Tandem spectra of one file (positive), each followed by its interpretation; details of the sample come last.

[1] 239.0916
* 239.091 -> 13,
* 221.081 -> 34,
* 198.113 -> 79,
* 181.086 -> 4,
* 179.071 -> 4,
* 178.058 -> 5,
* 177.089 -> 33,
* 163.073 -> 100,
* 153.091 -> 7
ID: Ion formula C12H15O5+; adduct and structure open. A better scan would help confirm this. Much of the strong signal is not assigned to this ion. tR 3.3 min.

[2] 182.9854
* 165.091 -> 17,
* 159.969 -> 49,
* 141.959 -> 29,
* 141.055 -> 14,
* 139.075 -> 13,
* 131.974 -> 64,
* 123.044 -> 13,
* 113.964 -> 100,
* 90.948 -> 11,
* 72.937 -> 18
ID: Probably not a sample metabolite as such: iron adduct ion, FeC5H7N2O2+. A better scan would help confirm this. (p = 0.92). tR 2.6 min.

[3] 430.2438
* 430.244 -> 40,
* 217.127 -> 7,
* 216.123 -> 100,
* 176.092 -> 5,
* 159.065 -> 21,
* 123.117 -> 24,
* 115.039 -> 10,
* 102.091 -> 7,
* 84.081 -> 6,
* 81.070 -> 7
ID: [M+H]+ of C21H35NO8, probably COC(=O)CCC(=O)OCCN1C(C)(C)CC(OC(=O)CCC(=O)OC)CC1(C)C. Likely class: Carboxylic acids and derivatives. (p = 0.78). tR 3.3 min.
Possible structures for C21H35NO8 [M+H]+ (probability): COC(=O)CCC(=O)OCCN1C(C)(C)CC(OC(=O)CCC(=O)OC)CC1(C)C (0.78); other (0.22)
Annotated peaks: 81.070: C6H9+; 84.081: C5H10N+ tetrahydropyridinium (piperidine type); 102.091: C5H12NO+; 115.039: C5H7O3+ (*C(=O)CCC(=O)OC); 123.117: C9H15+; 159.065: C7H11O4+ (*CCOC(=O)CCC(=O)OC); 176.092: C7H14NO4+; 216.123: C10H18NO4+; 430.244: precursor

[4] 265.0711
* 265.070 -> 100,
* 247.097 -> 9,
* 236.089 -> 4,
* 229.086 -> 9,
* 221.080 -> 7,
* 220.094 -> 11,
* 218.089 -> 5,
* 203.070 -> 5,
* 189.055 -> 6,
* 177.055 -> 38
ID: Best ion formula, uncertain: C13H13O6+. (p = 0.83). tR 3.4 min.
Annotated peaks: 177.055: C10H9O3+ (loss of C3H4O3); 189.055: C11H9O3+ (loss of C2H4O3); 203.070: C12H11O3+ (loss of CH2O3); 221.080: C12H13O4+ (loss of CO2); 265.070: precursor

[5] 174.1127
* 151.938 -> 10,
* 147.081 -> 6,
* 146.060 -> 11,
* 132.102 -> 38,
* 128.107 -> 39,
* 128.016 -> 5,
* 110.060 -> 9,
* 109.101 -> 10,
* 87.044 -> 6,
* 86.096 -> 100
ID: [M+H]+ of C8H15NO3; a weak lead is N-acetyl-l-leucine, CC(=O)NC(CC(C)C)C(=O)O or something close to it. Likely class: Carboxylic acids and derivatives. (p = 0.61). tR 2.6 min.
Possible structures for C8H15NO3 [M+H]+ (probability): N-acetyl-l-leucine, CC(=O)NC(CC(C)C)C(=O)O (0.61); N-Acetyl-allo-isoleucine, CCC(C)C(NC(C)=O)C(=O)O (0.06); N-acetyl-d-norleucine, CCCCC(NC(C)=O)C(=O)O (0.06); other (0.27)
Annotated peaks: 86.096: C5H12N+ (loss of C3H4O3); 87.044: C4H7O2+ (loss of C4H9NO); 110.060: C6H8NO+ (loss of C2H8O2); 128.107: C7H14NO+ (loss of CH2O2); 132.102: C6H14NO2+ (loss of C2H2O)

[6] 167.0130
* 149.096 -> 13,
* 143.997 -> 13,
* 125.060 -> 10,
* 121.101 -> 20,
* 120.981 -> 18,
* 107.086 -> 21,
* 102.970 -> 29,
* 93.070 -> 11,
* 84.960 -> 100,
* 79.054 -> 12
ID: Probably not a sample metabolite as such: calcium adduct ion, CaC5H7N2O2+. A better scan would help confirm this. (p = 0.86). tR 2.6 min.

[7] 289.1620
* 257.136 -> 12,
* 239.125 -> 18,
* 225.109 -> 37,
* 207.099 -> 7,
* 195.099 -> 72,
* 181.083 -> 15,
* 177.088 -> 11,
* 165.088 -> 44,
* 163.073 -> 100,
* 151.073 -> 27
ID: Best ion formula, uncertain: C10H21N6O4+. Likely class: Organooxygen compounds. (p = 0.81). tR 2.6 min.
Annotated peaks: 177.088: C7H9N6+; 195.099: C7H11N6O+ (loss of C3H10O3); 207.099: C8H11N6O+ (loss of C2H10O3); 225.109: C8H13N6O2+ (loss of C2H8O2); 239.125: C9H15N6O2+ (loss of CH6O2); 257.136: C9H17N6O3+ (loss of CH4O)

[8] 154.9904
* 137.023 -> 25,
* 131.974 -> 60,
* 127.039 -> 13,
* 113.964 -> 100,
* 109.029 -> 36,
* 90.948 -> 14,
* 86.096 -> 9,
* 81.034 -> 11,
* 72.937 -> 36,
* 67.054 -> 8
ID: Probably not a sample metabolite as such: iron adduct ion, FeC4H7N2O+. (p = 0.93). tR 2.5 min.

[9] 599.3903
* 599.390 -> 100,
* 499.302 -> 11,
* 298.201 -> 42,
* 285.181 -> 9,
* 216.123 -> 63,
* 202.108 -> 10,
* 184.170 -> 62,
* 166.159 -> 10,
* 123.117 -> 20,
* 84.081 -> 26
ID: Best ion formula, uncertain: C31H55N2O9+. (p = 0.67). tR 2.7 min.
Annotated peaks: 84.081: C5H10N+; 123.117: C9H15+; 166.159: C11H20N+; 184.170: C11H22NO+; 202.108: C9H16NO4+; 216.123: C10H18NO4+; 285.181: C14H25N2O4+; 298.201: C16H28NO4+; 499.302: C25H43N2O8+; 599.390: precursor

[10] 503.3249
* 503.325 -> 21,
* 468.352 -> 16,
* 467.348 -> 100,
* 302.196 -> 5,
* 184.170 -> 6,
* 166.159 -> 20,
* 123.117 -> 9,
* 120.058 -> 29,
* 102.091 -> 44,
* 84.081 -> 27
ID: Precursor loses HCl to 467.348. By mass alone: 166.159 C11H20N+, 123.117 C9H15+, 102.091 C5H12NO+, 84.081 C5H10N+. tR 2.6 min.

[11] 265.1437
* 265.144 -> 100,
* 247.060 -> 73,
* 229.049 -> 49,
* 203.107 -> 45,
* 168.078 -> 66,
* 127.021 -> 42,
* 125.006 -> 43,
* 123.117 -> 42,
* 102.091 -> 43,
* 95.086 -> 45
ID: Ion formula C15H21O4+; adduct and structure open. (p = 0.97). tR 2.3 min.
Possible structures for C15H20O4 [M+H]+ (probability): Istanbulin A, CC1=C2CC3(C)C(C)CCC(=O)C3CC2(O)OC1=O (0.19); CC1=C2CC3(C)C(CCC(=O)C3C)CC2(O)OC1=O (0.07); other (0.74)
Annotated peaks: 95.086: C7H11+; 123.117: C9H15+; 168.078: C9H12O3+•; 203.107: C13H15O2+ (loss of C2H6O2); 265.144: precursor

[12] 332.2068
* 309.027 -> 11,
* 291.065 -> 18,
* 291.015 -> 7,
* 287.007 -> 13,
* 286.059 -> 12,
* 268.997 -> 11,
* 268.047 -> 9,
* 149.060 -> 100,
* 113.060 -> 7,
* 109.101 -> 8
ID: Likely formula C16H26O6 ([M+NH4]+, ion C16H30NO6+). A better scan would help confirm this. (p = 0.71). tR 2.3 min.
Annotated peaks: 109.101: C8H13+; 113.060: C6H9O2+; 149.060: C9H9O2+

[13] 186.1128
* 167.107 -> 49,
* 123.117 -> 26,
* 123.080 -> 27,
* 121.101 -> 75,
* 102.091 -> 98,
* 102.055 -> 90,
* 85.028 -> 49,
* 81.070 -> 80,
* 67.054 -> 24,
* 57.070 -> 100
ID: Likely formula C9H15NO3 ([M+H]+, ion C9H16NO3+). (p = 0.81). tR 2.3 min.
Possible structures for C9H15NO3 [M+H]+ (probability): CC(=O)CC(=O)NC(=O)CC(C)C (in silico) (0.07); 2-methyl-N-(3-oxobutanoyl)butanamide, CCC(C)C(=O)NC(=O)CC(C)=O (0.06); N-(3-oxobutanoyl)pentanamide, CCCCC(=O)NC(=O)CC(C)=O (0.04); other (0.83)
Annotated peaks: 57.070: C4H9+; 67.054: C5H7+; 81.070: C6H9+; 85.028: C4H5O2+; 102.055: C4H8NO2+ (loss of C5H8O); 102.091: C5H12NO+ (loss of C4H4O2); 123.080: C8H11O+ (loss of CH5NO2)

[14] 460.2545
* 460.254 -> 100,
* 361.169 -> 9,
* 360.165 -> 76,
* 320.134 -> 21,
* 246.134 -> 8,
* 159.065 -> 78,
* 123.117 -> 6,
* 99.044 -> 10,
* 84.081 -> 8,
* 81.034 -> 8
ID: Likely formula C22H37NO9 ([M+H]+, ion C22H38NO9+). (p = 0.79). tR 3.1 min.
Possible structures for C22H37NO9 [M+H]+ (probability): COC(=O)CCC(=O)OCCOC(=O)CCC(=O)OCCN1C(C)(C)CC(O)CC1(C)C (in silico) (0.18); other (0.82)
Annotated peaks: 81.034: C5H5O+; 84.081: C5H10N+; 99.044: C5H7O2+; 123.117: C9H15+; 159.065: C7H11O4+; 246.134: C11H20NO5+; 320.134: C13H22NO8+; 360.165: C16H26NO8+; 460.254: precursor

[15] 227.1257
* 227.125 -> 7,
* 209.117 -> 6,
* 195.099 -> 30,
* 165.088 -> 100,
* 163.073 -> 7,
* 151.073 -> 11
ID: Precursor loses CH4O to 195.099. Tentative formulas, best first: C10H20NaO4+ 0.11. tR 2.6 min.

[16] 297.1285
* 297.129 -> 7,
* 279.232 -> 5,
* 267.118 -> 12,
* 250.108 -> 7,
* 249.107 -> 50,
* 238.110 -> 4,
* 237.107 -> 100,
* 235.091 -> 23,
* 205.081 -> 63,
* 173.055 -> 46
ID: Best ion formula, uncertain: C9H18N6NaO4+. (p = 0.55). tR 2.3 min.
Possible structures for C9H18N6O4 [M+Na]+ (probability): COCNc1nc(NCOC)nc(N(CO)CO)n1 (0.08); COCN(COC)c1nc(N)nc(N(CO)CO)n1 (0.07); COCN(CO)c1nc(N)nc(N(CO)COC)n1 (in silico) (0.07); other (0.78)
Annotated peaks: 205.081: C6H10N6NaO+ (loss of C3H8O3); 235.091: C7H12N6NaO2+ (loss of C2H6O2); 237.107: C7H14N6NaO2+ (loss of C2H4O2); 249.107: C8H14N6NaO2+ (loss of CH4O2); 267.118: C8H16N6NaO3+ (loss of CH2O); 297.129: precursor

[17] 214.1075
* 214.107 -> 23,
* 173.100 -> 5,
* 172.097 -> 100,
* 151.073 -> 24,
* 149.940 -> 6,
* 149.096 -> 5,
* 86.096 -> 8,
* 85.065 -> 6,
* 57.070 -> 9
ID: Likely formula C10H15NO4 ([M+H]+, ion C10H16NO4+). (p = 0.77). tR 2.3 min.
Annotated peaks: 57.070: C4H9+; 85.065: C5H9O+; 86.096: C5H12N+; 172.097: C8H14NO3+ (loss of C2H2O); 214.107: precursor

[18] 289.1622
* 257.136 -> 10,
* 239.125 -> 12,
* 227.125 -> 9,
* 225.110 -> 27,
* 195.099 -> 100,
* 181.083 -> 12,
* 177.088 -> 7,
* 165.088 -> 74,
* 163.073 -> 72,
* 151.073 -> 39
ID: [M+H]+ of C10H20N6O4; a weak lead is COCNc1nc(NCOC)nc(N(CO)COC)n1 or something close to it. Likely class: Organooxygen compounds. (p = 0.50). tR 2.4 min.
Possible structures for C10H20N6O4 [M+H]+ (probability): COCNc1nc(NCOC)nc(N(CO)COC)n1 (0.33); COCN(CO)c1nc(N)nc(N(COC)COC)n1 (0.23); other (0.44)
Annotated peaks: 177.088: C7H9N6+; 195.099: C7H11N6O+ (loss of C3H10O3); 225.110: C8H13N6O2+ (loss of C2H8O2); 227.125: C8H15N6O2+ (loss of C2H6O2); 239.125: C9H15N6O2+ (loss of CH6O2); 257.136: C9H17N6O3+ (loss of CH4O)

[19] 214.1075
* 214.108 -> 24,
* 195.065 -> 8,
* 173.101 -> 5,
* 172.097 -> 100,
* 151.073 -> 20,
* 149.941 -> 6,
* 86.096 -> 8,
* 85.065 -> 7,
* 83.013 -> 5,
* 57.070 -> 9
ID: Likely formula C10H15NO4 ([M+H]+, ion C10H16NO4+). (p = 0.76). tR 2.5 min.
Annotated peaks: 57.070: C4H9+; 83.013: C4H3O2+; 85.065: C5H9O+; 86.096: C5H12N+; 172.097: C8H14NO3+ (loss of C2H2O); 214.108: precursor

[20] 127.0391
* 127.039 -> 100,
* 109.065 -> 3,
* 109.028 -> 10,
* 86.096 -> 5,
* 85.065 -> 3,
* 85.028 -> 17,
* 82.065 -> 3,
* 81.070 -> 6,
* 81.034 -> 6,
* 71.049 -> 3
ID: Precursor loses H2O to 109.028, C2H2O to 85.028, CH2O2 to 81.034. By mass alone: 109.028 C6H5O2+, 85.028 C4H5O2+, 81.034 C5H5O+, 71.049 C4H7O+. tR 2.4 min.

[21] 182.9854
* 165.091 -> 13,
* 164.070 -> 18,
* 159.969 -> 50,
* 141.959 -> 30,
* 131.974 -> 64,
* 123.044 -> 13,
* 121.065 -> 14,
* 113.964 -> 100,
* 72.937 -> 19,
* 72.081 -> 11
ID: Probably not a sample metabolite as such: iron adduct ion, FeC5H7N2O2+. A better scan would help confirm this. (p = 0.92). tR 2.4 min.

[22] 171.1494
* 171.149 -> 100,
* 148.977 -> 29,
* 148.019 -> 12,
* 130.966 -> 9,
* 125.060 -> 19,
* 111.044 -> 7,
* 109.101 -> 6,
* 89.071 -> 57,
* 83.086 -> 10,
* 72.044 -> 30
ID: Likely formula C9H18N2O ([M+H]+, ion C9H19N2O+). (p = 0.82). tR 2.6 min.
Annotated peaks: 72.044: C3H6NO+ (loss of C6H13N); 83.086: C6H11+ (loss of C3H8N2O); 89.071: C3H9N2O+ (loss of C6H10); 109.101: C8H13+ (loss of CH6N2O); 171.149: precursor

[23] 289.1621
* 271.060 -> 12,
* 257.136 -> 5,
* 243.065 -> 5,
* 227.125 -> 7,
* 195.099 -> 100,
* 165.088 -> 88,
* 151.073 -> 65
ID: Likely formula C10H20N6O4 ([M+H]+, ion C10H21N6O4+). Likely class: Organooxygen compounds. A better scan would help confirm this. (p = 0.75). tR 3.1 min.
Possible structures for C10H20N6O4 [M+H]+ (probability): COCNc1nc(NCOC)nc(N(CO)COC)n1 (0.24); COCN(CO)c1nc(N)nc(N(COC)COC)n1 (0.16); other (0.60)
Annotated peaks: 195.099: C7H11N6O+ (loss of C3H10O3); 227.125: C8H15N6O2+ (loss of C2H6O2); 257.136: C9H17N6O3+ (loss of CH4O)

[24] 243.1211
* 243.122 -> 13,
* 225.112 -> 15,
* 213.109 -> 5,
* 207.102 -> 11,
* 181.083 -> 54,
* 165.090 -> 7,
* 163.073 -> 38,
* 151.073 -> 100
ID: Best ion formula, uncertain: C10H20NaO5+. This ion alone may not settle the call. (p = 0.73). tR 2.6 min.
Annotated peaks: 151.073: C7H12NaO2+ (loss of C3H8O3); 165.090: C10H13O2+ (loss of H7NaO3); 181.083: C8H14NaO3+ (loss of C2H6O2); 213.109: C9H18NaO4+ (loss of CH2O); 243.122: precursor

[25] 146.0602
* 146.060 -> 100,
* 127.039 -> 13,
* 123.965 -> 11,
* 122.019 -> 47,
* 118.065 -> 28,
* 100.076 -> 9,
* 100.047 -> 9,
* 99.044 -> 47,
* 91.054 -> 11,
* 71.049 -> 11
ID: Best ion formula, uncertain: C9H8NO+. tR 2.3 min.

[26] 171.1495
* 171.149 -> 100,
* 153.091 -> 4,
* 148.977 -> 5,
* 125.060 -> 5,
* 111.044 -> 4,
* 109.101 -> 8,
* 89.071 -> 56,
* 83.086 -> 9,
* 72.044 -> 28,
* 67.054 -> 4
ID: [M+H]+ of C9H18N2O; best candidate, uncertain: 3-Cyclohexyl-1,1-dimethylurea, CN(C)C(=O)NC1CCCCC1. (p = 0.60). tR 3.7 min.
Possible structures for C9H18N2O [M+H]+ (probability): 3-Cyclohexyl-1,1-dimethylurea, CN(C)C(=O)NC1CCCCC1 (0.60); other (0.40)
Annotated peaks: 67.054: C5H7+; 72.044: C3H6NO+ (loss of C6H13N); 83.086: C6H11+ (loss of C3H8N2O); 89.071: C3H9N2O+ (loss of C6H10); 109.101: C8H13+ (loss of CH6N2O); 171.149: precursor

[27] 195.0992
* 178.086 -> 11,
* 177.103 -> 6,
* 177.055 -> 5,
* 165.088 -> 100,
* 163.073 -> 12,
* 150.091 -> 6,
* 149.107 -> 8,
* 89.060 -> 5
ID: Best ion formula, uncertain: C9H16NaO3+. This spectrum alone may not be enough to confirm it. (p = 0.72). tR 2.8 min.
Annotated peaks: 89.060: C4H9O2+; 163.073: C8H12NaO2+ (loss of CH4O); 165.088: C8H14NaO2+ (loss of CH2O)

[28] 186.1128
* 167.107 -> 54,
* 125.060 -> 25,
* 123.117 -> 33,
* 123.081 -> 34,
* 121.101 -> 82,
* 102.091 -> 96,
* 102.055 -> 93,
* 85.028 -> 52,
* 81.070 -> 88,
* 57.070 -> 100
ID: Likely formula C9H15NO3 ([M+H]+, ion C9H16NO3+). (p = 0.81). tR 2.6 min.
Possible structures for C9H15NO3 [M+H]+ (probability): CC(=O)CC(=O)NC(=O)CC(C)C (in silico) (0.07); 2-methyl-N-(3-oxobutanoyl)butanamide, CCC(C)C(=O)NC(=O)CC(C)=O (0.06); N-(3-oxobutanoyl)pentanamide, CCCCC(=O)NC(=O)CC(C)=O (0.04); other (0.83)
Annotated peaks: 57.070: C4H9+; 81.070: C6H9+; 85.028: C4H5O2+; 102.055: C4H8NO2+ (loss of C5H8O); 102.091: C5H12NO+ (loss of C4H4O2); 123.081: C8H11O+ (loss of CH5NO2); 125.060: C7H9O2+ (loss of C2H7NO)

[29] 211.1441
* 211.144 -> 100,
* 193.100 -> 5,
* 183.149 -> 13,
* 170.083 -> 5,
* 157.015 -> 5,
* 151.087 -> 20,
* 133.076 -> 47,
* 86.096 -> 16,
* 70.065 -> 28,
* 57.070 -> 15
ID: [M+H]+ of C11H18N2O2; a weak lead is Cyclo(proline-leucine), CC(C)CC1NC(=O)C2CCCN2C1=O or something close to it. (p = 0.52). tR 2.6 min.
Possible structures for C11H18N2O2 [M+H]+ (probability): Cyclo(proline-leucine), CC(C)CC1NC(=O)C2CCCN2C1=O (0.37); other (0.63)
Annotated peaks: 57.070: C4H9+; 70.065: C4H8N+; 86.096: C5H12N+; 133.076: C8H9N2+ (loss of C3H10O2); 151.087: C8H11N2O+ (loss of C3H8O); 183.149: C10H19N2O+ (loss of CO); 211.144: precursor

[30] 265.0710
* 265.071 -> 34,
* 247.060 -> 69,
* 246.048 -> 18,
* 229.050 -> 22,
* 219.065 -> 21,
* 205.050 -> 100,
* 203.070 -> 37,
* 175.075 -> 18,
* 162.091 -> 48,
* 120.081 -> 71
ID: Precursor loses H2O to 247.060, 2 H2O to 229.050, CH2O2 to 219.065, C2H4O2 to 205.050. tR 2.5 min.

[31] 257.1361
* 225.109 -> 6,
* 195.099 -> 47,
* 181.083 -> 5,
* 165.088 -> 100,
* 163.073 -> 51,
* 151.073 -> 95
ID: Best ion formula, uncertain: C9H17N6O3+. (p = 0.64). tR 2.3 min.
Possible structures for C9H16N6O3 [M+H]+ (probability): COCNc1nc(NCC=O)nc(NCOC)n1 (0.11); N-[4,6-bis(methoxymethylamino)-1,3,5-triazin-2-yl]acetamide, COCNc1nc(NCOC)nc(NC(C)=O)n1 (0.05); other (0.84)
Annotated peaks: 163.073: C6H7N6+ (loss of C3H10O3); 165.088: C6H9N6+ (loss of C3H8O3); 181.083: C6H9N6O+ (loss of C3H8O2); 195.099: C7H11N6O+ (loss of C2H6O2); 225.109: C8H13N6O2+ (loss of CH4O)

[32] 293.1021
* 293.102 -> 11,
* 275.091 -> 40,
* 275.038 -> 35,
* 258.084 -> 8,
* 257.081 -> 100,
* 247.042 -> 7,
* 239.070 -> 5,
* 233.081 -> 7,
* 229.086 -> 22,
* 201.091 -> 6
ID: [M+H]+ of C15H16O6, probably Altenuene, COc1cc(O)c2c(c1)C1=CC(O)C(O)CC1(C)OC2=O. (p = 0.89). tR 3.6 min.
Possible structures for C15H16O6 [M+H]+ (probability): Altenuene, COc1cc(O)c2c(c1)C1=CC(O)C(O)CC1(C)OC2=O (0.89); other (0.11)
Annotated peaks: 201.091: C13H13O2+ (loss of C2H4O4); 229.086: C14H13O3+ (loss of CH2O2 + H2O); 233.081: C13H13O4+ (loss of C2H4O2); 239.070: C15H11O3+ (loss of 3 H2O); 257.081: C15H13O4+ (loss of 2 H2O); 275.091: C15H15O5+ (loss of H2O); 293.102: precursor

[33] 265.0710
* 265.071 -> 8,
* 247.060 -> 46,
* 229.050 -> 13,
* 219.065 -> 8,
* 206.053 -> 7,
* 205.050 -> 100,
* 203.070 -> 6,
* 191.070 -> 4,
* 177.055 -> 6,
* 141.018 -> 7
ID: Likely formula C13H12O6 ([M+H]+, ion C13H13O6+). A better scan would help confirm this. (p = 0.78). tR 2.7 min.
Annotated peaks: 141.018: C6H5O4+; 177.055: C10H9O3+ (loss of C3H4O3); 191.070: C11H11O3+ (loss of C2H2O3); 203.070: C12H11O3+ (loss of CH2O3); 205.050: C11H9O4+ (loss of C2H4O2); 219.065: C12H11O4+ (loss of CH2O2); 229.050: C13H9O4+ (loss of 2 H2O); 247.060: C13H11O5+ (loss of H2O); 265.071: precursor

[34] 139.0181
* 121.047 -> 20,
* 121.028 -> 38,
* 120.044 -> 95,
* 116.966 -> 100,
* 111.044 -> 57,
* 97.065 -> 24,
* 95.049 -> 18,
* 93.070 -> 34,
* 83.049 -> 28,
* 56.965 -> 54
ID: No confident match or formula. tR 2.5 min.

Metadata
Organism: Alternaria
Mass spectrometer: Q Exactive
Study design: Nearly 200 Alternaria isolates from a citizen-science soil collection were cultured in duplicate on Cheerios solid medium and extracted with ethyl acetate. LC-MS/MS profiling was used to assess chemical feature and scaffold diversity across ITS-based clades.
Time: 3 weeks
Material: fungal culture extract
Method: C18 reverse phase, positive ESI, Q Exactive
Extract: ethyl acetate
Data set: Chemical and Genetic Fungal Diversity
Repository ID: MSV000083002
